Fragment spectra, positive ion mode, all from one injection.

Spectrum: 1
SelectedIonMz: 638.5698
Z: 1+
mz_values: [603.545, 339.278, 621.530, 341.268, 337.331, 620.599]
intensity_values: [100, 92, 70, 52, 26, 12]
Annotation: Best ion formula, uncertain: C39H76NO5+. This scan alone may not settle the call. tR 23.5 min.

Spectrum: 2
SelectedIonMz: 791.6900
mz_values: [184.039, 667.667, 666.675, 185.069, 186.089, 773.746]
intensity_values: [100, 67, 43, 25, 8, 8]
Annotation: Best ion formula, uncertain: C45H94N2O6P+. What was isolated is the M+2 isotope of that ion. tR 23.8 min.

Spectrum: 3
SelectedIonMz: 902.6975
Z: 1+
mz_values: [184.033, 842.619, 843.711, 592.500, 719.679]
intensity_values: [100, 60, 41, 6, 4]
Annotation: Best ion formula, uncertain: C54H97NO7P+. This scan alone may not settle the call. tR 23.7 min.

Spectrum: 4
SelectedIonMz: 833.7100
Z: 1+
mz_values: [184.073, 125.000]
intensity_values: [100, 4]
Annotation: Tentatively the lipid SM 42:0;O3 (C47H97N2O7P, [M+H]+). (p = 0.58). tR 23.8 min.
Annotated peaks: 184.073 C5H15NO4P+

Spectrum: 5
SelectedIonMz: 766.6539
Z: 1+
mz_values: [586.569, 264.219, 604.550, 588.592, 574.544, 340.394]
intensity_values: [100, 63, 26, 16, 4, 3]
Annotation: Likely the lipid HexCer 40:1;O2 (C46H89NO8, [M+H-H2O]+). This scan alone may not settle the call. (p = 0.78). tR 23.6 min.
Annotated peaks: 586.569 C40H74O2+•; 604.550 C35H74NO6+

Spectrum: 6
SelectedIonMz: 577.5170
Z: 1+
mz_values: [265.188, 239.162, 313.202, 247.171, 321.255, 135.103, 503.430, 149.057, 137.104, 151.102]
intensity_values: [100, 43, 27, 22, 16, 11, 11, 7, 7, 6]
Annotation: Composition C37H69O4+; not identified further. This scan alone may not settle the call. tR 23.3 min.

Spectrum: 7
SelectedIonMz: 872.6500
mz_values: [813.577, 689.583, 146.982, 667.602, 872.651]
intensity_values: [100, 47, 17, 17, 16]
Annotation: Likely formula C50H92NO7P ([M+Na]+, ion C50H92NNaO7P+). Class: Glycerophospholipids. (p = 0.97). tR 23.1 min.
Annotated peaks: 146.982 C2H5NaO4P+; 813.577 C47H83NaO7P+ loss of C3H9N; 872.651 C50H92NNaO7P+ (precursor)

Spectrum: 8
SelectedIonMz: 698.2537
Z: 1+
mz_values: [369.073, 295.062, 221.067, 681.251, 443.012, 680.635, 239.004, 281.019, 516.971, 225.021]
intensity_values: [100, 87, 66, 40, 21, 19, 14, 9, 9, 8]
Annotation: Likely siloxane background ion. This scan alone may not settle the call. (p = 0.93). tR 23.2 min.

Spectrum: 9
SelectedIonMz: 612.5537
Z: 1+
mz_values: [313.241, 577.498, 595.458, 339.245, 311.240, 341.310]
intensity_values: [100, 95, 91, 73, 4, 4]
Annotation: Best ion formula, uncertain: C37H74NO5+. This scan alone may not settle the call. Some main peaks are unassigned, so the spectrum may be mixed. tR 23.3 min.

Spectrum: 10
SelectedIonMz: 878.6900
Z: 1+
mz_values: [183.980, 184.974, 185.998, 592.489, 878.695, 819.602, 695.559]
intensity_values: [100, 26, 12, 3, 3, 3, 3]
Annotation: Best ion formula, uncertain: C52H95NO7P+. What was isolated is the M+2 isotope of that ion. (p = 0.53). tR 23.2 min.

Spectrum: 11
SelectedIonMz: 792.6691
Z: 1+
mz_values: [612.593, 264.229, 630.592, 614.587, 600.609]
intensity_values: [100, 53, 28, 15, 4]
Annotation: Tentatively the lipid HexCer 42:2;O2 (C48H91NO8, [M+H-H2O]+). This scan alone may not settle the call. (p = 0.68). tR 23.5 min.
Annotated peaks: 600.609 C41H78NO+; 612.593 C38H78NO4+; 614.587 C41H76NO2+; 630.592 C42H78O3+•

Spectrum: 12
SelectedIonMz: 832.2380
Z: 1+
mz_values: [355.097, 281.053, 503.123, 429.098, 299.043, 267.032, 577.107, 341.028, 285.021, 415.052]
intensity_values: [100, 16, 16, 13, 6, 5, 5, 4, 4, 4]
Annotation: Likely siloxane background ion. This scan alone may not settle the call. (p = 0.93). tR 23.5 min.

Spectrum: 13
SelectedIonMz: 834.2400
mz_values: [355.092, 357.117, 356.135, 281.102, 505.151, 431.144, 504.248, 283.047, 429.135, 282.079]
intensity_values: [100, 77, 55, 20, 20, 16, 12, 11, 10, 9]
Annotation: Likely siloxane background ion. This scan alone may not settle the call. (p = 0.93). tR 23.6 min.

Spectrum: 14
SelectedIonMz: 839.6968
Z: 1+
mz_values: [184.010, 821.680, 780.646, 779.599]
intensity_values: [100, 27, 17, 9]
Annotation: Best ion formula, uncertain: C49H96N2O6P+. This scan alone may not settle the call. tR 23.4 min.

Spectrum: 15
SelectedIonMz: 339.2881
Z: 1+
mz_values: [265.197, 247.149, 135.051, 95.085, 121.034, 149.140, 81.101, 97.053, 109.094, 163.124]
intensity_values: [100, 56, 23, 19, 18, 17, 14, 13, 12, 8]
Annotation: Composition C21H39O3+; not identified further. This scan alone may not settle the call. Some main peaks are unassigned, so the spectrum may be mixed. tR 23.4 min.

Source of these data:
MS platform: LTQ Velos ETD
Method: LC-MS/MS lipidomics positive mode
Run type: pooled QC
Project: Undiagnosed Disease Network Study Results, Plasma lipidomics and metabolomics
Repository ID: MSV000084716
